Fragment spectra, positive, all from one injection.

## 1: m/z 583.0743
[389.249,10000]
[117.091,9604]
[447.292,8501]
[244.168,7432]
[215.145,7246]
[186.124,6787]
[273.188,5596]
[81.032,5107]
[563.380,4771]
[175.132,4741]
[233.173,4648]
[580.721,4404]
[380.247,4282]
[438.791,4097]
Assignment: Small ions: 117.091 C6H13O2+. Formula: undetermined. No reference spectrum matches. tR 9.2 min.

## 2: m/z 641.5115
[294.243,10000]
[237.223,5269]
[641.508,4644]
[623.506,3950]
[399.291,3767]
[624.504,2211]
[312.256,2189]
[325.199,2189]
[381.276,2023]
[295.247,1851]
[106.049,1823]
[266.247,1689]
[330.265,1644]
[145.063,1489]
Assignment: Ion C36H69N2O7+, likely [M+H]+ of C36H68N2O7; structure open. tR 9.2 min.

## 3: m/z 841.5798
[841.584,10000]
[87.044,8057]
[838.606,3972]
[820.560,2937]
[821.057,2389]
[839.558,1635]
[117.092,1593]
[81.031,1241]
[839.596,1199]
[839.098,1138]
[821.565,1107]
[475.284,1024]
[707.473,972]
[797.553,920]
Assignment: Small ions: 117.092 C6H13O2+, 87.044 C4H7O2+. Formula: undetermined. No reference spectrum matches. tR 9.2 min.

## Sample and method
Sample origin: Homo sapiens
Acquired on: maXis
Material: feces
Study: Danone fermentation study
MassIVE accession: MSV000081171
